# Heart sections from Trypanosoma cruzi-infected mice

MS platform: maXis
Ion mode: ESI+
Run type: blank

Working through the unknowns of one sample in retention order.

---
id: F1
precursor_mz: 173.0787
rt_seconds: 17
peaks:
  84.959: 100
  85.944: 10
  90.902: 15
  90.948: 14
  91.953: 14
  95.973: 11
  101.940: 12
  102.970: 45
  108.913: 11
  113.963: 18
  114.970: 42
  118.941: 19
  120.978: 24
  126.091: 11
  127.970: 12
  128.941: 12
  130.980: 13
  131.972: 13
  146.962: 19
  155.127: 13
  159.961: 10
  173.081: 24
Likely inorganic or metal-containing ion. A better scan would help confirm this.

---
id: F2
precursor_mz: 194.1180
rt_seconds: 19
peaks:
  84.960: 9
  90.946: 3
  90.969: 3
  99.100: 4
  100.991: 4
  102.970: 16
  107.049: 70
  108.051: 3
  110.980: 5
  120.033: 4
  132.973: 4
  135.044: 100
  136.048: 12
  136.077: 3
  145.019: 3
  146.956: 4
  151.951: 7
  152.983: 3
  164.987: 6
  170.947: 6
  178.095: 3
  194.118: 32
Composition C11H16NO2+; not identified further. A better scan would help confirm this.
Peak assignments: 107.049 C7H7O+ (C4H9NO lost) | 135.044 C8H7O2+ (C3H9N lost) | 194.118 C11H16NO2+ (precursor)

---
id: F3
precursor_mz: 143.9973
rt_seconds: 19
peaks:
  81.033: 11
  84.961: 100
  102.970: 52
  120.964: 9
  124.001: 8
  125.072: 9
Reads as calcium adduct ion (CaC3H6NO3+). A better scan would help confirm this.

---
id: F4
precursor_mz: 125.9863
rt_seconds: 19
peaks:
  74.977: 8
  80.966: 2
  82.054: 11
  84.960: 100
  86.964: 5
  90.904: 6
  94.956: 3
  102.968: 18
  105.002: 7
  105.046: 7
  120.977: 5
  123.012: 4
Reads as calcium adduct ion (CaC3H4NO2+). A better scan would help confirm this.

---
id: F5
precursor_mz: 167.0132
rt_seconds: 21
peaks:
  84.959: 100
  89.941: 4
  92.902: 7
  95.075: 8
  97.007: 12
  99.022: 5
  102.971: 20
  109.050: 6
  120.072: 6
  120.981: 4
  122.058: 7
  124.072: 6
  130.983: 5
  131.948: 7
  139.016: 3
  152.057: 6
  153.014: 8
Likely inorganic or metal-containing ion. A better scan would help confirm this.

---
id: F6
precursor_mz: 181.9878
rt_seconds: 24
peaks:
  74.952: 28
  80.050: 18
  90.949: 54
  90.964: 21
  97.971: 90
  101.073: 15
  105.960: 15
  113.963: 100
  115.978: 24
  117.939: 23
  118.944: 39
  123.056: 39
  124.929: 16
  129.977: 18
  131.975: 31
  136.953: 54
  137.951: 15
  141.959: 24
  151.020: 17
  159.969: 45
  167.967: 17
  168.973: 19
Likely inorganic or metal-containing ion.

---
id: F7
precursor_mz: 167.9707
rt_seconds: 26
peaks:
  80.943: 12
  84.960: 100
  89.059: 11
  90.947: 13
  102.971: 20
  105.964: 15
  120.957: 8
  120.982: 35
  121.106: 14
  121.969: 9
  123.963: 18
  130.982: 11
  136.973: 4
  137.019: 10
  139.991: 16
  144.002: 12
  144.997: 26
Likely inorganic or metal-containing ion. A better scan would help confirm this.

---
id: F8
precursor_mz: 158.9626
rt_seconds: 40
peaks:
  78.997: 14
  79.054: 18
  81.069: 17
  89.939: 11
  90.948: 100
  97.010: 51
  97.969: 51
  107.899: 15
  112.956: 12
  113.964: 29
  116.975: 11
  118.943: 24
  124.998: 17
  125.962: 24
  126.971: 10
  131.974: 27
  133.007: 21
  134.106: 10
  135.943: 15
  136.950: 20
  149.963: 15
Likely inorganic or metal-containing ion. A better scan would help confirm this.
